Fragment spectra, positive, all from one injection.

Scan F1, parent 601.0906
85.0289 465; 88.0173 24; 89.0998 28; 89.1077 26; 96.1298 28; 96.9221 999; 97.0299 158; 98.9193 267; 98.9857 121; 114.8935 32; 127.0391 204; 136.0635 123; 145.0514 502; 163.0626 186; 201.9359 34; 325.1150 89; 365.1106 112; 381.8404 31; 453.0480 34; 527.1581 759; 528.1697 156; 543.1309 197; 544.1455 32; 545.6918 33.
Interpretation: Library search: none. No formula scored well. Small ions: 97.0299 C5H5O2+, 85.0289 C4H5O2+. It comes off at 22 s.

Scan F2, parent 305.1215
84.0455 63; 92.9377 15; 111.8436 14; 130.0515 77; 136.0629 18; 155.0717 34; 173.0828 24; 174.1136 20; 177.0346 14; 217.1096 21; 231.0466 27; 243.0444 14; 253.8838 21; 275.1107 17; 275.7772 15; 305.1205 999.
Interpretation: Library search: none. No formula scored well. Neutral losses: CH2O to 275.1107. Small ions: 84.0455 C4H6NO+. Commonly read as 84.0455 (glutamate or glutamine fragment), though other structures fit. It comes off at 37 s.

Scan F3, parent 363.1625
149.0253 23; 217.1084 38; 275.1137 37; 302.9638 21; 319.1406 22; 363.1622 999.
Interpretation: Likely formula C16H26O9 ([M+H]+, ion C16H27O9+). Class: Carboxylic acids and derivatives. A better scan would help confirm this. It comes off at 103 s.
Candidates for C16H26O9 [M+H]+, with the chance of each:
- O=C(O)CCCCC(=O)OCCOCCOC(=O)CCCCC(=O)O, p=0.45
- other, p=0.55
Peak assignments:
- 363.1622 = C16H27O9+ (precursor)
- 319.1406 = C14H23O8+ (loss of C2H4O)
- 275.1137 = C12H19O7+ (loss of C4H8O2)
- 217.1084 = C10H17O5+
- 149.0253 = C8H5O3+

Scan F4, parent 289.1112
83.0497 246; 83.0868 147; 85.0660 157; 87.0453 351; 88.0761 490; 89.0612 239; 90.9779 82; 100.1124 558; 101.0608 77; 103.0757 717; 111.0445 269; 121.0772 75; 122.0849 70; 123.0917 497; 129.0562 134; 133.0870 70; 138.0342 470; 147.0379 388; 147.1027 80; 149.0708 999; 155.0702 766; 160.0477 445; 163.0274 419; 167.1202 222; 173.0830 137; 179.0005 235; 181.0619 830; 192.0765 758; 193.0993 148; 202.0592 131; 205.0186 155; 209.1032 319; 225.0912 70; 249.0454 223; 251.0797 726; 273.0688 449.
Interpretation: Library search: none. No formula scored well. Small ions: 89.0612 C4H9O2+, 88.0761 C4H10NO+, 87.0453 C4H7O2+, 83.0868 C6H11+. Commonly read as 89.0612 (polyethylene glycol unit), though other structures fit. It comes off at 213 s.

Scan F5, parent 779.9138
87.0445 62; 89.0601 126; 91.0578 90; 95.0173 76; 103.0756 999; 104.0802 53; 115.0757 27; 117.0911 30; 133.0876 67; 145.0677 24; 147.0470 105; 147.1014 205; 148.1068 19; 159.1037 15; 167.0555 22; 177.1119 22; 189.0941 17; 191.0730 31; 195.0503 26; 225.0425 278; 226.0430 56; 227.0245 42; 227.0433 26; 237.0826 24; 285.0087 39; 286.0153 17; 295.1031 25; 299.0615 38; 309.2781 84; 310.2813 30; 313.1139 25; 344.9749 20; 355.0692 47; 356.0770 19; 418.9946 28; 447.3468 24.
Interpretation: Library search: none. No formula scored well. Small ions: 89.0601 C4H9O2+, 87.0445 C4H7O2+. It comes off at 517 s.

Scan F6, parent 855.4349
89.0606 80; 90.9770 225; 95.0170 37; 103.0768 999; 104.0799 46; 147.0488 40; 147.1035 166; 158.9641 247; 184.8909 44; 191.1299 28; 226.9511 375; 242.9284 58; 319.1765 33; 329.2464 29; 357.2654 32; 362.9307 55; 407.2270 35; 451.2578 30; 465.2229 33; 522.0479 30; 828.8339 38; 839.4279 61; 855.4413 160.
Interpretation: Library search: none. No formula scored well. Small ions: 103.0768 C5H11O2+, 89.0606 C4H9O2+. It comes off at 649 s.

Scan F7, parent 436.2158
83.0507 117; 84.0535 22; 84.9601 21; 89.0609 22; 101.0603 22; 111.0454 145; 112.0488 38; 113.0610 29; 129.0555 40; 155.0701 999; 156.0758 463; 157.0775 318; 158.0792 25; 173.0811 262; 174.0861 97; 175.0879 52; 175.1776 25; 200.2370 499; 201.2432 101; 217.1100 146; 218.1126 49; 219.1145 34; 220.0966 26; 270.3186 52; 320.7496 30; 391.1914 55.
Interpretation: Likely magnesium adduct ion: MgC16H34N3O9+. A better scan would help confirm this. It comes off at 658 s.

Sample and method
Species: Homo sapiens
MS platform: Q Exactive
Preparation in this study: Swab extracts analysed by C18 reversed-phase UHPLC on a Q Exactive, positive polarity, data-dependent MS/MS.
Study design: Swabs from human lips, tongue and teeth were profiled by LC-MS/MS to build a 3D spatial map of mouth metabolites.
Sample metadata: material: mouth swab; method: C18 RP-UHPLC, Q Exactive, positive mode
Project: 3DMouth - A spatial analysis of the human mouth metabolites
Keywords: Human, Swab, Mouth, Teeth
